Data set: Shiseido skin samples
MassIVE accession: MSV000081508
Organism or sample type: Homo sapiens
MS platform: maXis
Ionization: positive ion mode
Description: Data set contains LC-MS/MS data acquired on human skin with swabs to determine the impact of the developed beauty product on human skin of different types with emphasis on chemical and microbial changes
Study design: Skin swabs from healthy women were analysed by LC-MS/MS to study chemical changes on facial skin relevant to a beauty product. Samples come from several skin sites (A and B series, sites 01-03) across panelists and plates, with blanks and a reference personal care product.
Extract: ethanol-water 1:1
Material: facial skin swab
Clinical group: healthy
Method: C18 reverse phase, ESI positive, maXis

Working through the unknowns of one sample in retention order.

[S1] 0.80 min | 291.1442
291.1419:999[precursor] 157.0840:637[C6H14NaO3+] 158.0880:71
Interpretation: Best ion formula, uncertain: C11H24NaO7+. Another ion of the same compound would help confirm this. Confidence 0.53.

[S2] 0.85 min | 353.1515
237.0651:999[C14H9N2O2+] 219.0549:706 307.1429:375[C19H19N2O2+ (CH2O2 lost)] 191.0595:178[C13H7N2+] 209.0689:145 307.1055:122[C18H15N2O3+ (C2H6O lost)] 173.0490:71 238.0639:63 189.0443:57 220.0569:53
Interpretation: Best ion formula, uncertain: C20H21N2O4+. Confidence 0.71.

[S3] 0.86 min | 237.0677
237.0655:999[precursor] 219.0547:547 209.0707:429[C13H9N2O+ (CO lost)] 191.0582:183 133.0170:83 207.0572:70[C13H7N2O+ (CH2O lost)] 115.0087:54 153.0466:49 112.9916:45 151.0290:45
Interpretation: C14H9N2O2+; most likely C14H8N2O2 as [M+H]+. No structure assigned. A better scan would help confirm this. Confidence 0.82.
Ranked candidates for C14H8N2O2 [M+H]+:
O=c1[nH]c2cc3c4c(cccc4c2[nH]c1=O)C=C3, p=0.22
O=c1ccc2nc(O)cc3c4ccccc4n1c23, p=0.09
O=c1cccc(C#CC#Cc2cccc(=O)[nH]2)[nH]1, p=0.07
not listed, p=0.62

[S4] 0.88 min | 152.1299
135.1025:999[C6H15O3+ (NH3 lost)] 117.0912:192[C6H13O2+ (H2O + NH3 lost)] 118.0924:142 152.1310:102 136.1068:98 132.0413:74 111.9750:52 119.0418:49 107.0903:49 133.0860:47
Interpretation: C6H18NO3+; most likely C6H14O3 as [M+NH4]+. No structure assigned. A better scan would help confirm this. Confidence 0.75.
Ranked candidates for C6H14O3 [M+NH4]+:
1,1'-oxydi-2-propanol, CC(O)COCC(C)O, p=0.12
poly(propylene glycol) macromolecule, CC(O)COC(C)CO, p=0.09
3-(3-hydroxypropoxy)propan-1-ol, OCCCOCCCO, p=0.05
not listed, p=0.74

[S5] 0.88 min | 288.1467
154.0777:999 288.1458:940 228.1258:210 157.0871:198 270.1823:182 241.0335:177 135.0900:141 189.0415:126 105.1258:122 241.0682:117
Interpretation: Neutral losses: C2H4O2 to 228.1258. Tentative formulas, best first: C13H22NO6+ (59% of fragment height). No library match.

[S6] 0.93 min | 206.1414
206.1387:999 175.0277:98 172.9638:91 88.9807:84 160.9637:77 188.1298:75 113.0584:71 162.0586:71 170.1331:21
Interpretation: Best ion formula, uncertain: C9H20NO4+. A better scan would help confirm this.

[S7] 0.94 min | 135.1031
117.0906:999[C6H13O2+ (H2O lost)] 135.0999:468[precursor] 117.1080:404 99.0787:276[C6H11O+ (2 H2O lost)] 98.9740:184 116.0341:88
Interpretation: C6H15O3+; most likely C6H14O3 as [M+H]+. No structure assigned. Class: Organooxygen compounds. A better scan would help confirm this. Confidence 0.86.

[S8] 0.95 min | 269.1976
135.1029:999[C6H15O3+] 117.0936:507 195.1251:128[C8H19O5+ (C4H10O lost)] 125.0586:108[C7H9O2+] 207.1274:104 227.9959:95 106.9794:87 89.0616:82[C4H9O2+] 101.0585:81[C5H9O2+] 234.9496:76
Interpretation: The ion is C12H29O6+. A better scan would help confirm this. Confidence 0.95.

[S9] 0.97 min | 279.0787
251.0817:999[C15H11N2O2+ (CO lost)] 219.0532:624 279.0768:458[precursor] 237.0704:371 189.0405:236 163.0257:214 157.0849:206 136.0785:176 233.0685:170[C15H9N2O+ (CH2O2 lost)] 225.0602:168
Interpretation: Best ion formula, uncertain: C16H11N2O3+. A better scan would help confirm this. Confidence 0.73.

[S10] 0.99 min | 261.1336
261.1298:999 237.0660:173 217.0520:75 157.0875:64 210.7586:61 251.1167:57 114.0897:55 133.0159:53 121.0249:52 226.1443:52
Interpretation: Best ion formula, uncertain: C10H22NaO6+. Another ion of the same compound would help confirm this.

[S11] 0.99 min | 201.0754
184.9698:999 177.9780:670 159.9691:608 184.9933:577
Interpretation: Likely inorganic or metal-containing ion. A better scan would help confirm this. Confidence 0.78.

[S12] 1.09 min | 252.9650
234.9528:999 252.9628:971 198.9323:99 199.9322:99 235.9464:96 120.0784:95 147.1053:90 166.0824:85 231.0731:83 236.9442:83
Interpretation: Likely inorganic or metal-containing ion. Confidence 0.80.

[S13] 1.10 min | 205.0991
188.0703:999[C11H10NO2+ (NH3 lost)] 205.0969:202[precursor] 189.0759:200 146.0612:96[C9H8NO+ (C2H5NO lost)] 170.0621:31
Interpretation: Tentatively Tryptophan, NC(Cc1c[nH]c2ccccc12)C(=O)O (C11H12N2O2, [M+H]+). A better scan would help confirm this. Confidence 0.69.
Ranked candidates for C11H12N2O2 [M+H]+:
Tryptophan, NC(Cc1c[nH]c2ccccc12)C(=O)O, p=0.69
not listed, p=0.31

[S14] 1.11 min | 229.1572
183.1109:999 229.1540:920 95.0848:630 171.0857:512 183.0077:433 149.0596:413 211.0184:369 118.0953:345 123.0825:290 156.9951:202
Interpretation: The ion is C11H21N2O3+. A better scan would help confirm this.

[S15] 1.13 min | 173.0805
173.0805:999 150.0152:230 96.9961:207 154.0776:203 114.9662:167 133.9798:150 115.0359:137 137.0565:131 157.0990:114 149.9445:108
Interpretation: Best ion formula, uncertain: C6H14NaO4+. Another ion of the same compound would help confirm this.

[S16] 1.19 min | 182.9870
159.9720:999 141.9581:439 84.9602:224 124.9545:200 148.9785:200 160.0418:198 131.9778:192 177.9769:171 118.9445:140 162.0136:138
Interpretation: Best ion formula, uncertain: C9H4NaOS+. A better scan would help confirm this. Some main peaks are unassigned, so the spectrum may be mixed.

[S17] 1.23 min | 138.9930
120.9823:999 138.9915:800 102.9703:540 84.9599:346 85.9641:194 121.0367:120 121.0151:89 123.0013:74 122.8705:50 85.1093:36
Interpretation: Likely calcium adduct ion: CaCH7O5+. Confidence 0.86.

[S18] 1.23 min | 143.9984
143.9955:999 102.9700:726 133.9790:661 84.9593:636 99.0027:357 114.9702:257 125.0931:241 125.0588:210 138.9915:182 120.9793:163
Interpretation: Likely inorganic or metal-containing ion. A better scan would help confirm this. Confidence 0.64.

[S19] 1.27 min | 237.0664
237.0689:999[precursor] 219.0551:626 191.0587:284[C13H7N2+ (CH2O2 lost)] 209.0755:163 116.9793:145 109.1059:142 89.0610:136 117.0920:92 191.0281:79 189.1411:35
Interpretation: Best ion formula, uncertain: C14H9N2O2+. Confidence 0.71.
Ranked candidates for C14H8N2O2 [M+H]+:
Quinolactacide, O=C1c2c([nH]c3ccccc3c2=O)-c2cccn21, p=0.25
3-(5-cyano-2-hydroxyphenyl)-4-hydroxybenzonitrile, N#Cc1ccc(O)c(-c2cc(C#N)ccc2O)c1, p=0.05
not listed, p=0.70

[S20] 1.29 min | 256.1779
239.1507:999[C10H23O6+ (NH3 lost)] 133.0842:173[C6H13O3+] 236.9411:128 162.0070:100 177.1163:94 195.1275:81 89.0634:77 254.2597:68 241.1684:63 129.0561:61[C6H9O3+]
Interpretation: [M+NH4]+ of C10H22O6, probably pentaethylene glycol, OCCOCCOCCOCCOCCO. A better scan would help confirm this. Confidence 0.81.
Ranked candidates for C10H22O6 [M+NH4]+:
pentaethylene glycol, OCCOCCOCCOCCOCCO, p=0.81
not listed, p=0.19

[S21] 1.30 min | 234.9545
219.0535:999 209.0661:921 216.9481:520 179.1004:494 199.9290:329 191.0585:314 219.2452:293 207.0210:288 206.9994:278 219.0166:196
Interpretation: Likely inorganic or metal-containing ion. A better scan would help confirm this. Confidence 0.53.

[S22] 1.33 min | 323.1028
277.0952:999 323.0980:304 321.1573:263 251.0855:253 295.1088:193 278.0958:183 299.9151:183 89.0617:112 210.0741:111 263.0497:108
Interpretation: Best ion formula, uncertain: C18H15N2O4+. A better scan would help confirm this.

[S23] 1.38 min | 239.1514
239.1490:999[precursor] 133.0862:245[C6H13O3+] 89.0608:103[C4H9O2+] 177.1117:76[C8H17O4+ (C2H6O2 lost)] 134.0876:48 151.0999:35 214.9314:16 237.0626:15 107.0744:14 163.0821:13
Interpretation: [M+H]+ of C10H22O6; a weak lead is pentaethylene glycol, OCCOCCOCCOCCOCCO or something close to it. A better scan would help confirm this. Confidence 0.60.
Ranked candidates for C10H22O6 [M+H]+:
pentaethylene glycol, OCCOCCOCCOCCOCCO, p=0.35
not listed, p=0.65

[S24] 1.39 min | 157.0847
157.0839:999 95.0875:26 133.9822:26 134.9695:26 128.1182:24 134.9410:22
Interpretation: Best ion formula, uncertain: C6H14NaO3+. A better scan would help confirm this.

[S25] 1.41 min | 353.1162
307.1074:999[C18H15N2O3+ (CH2O2 lost)] 263.0809:178[C16H11N2O2+ (C3H6O3 lost)] 219.0579:134 308.1121:85 237.0619:76 271.9153:46 308.9123:43 283.0890:40 309.1077:37 239.1395:36
Interpretation: Best ion formula, uncertain: C19H17N2O5+. A better scan would help confirm this. Confidence 0.74.

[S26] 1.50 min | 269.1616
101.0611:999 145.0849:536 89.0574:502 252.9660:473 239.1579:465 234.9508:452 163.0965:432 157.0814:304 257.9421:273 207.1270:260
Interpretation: Best ion formula, uncertain: C11H25O7+. A better scan would help confirm this.

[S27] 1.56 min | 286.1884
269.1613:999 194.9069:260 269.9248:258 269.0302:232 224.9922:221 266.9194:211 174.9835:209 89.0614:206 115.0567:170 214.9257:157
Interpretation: The ion is C11H28NO7+. A better scan would help confirm this. Some main peaks are unassigned, so the spectrum may be mixed.

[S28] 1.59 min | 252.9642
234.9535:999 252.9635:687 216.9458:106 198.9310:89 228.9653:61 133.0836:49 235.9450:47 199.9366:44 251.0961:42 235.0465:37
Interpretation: Likely inorganic or metal-containing ion. Confidence 0.80.

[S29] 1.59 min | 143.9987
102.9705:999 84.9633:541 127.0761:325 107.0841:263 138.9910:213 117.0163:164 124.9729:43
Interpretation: Likely inorganic or metal-containing ion. A better scan would help confirm this. Confidence 0.74.

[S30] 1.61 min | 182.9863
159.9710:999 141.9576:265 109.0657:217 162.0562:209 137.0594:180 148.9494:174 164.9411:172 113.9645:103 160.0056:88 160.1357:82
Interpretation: Likely inorganic or metal-containing ion. A better scan would help confirm this. Confidence 0.74.
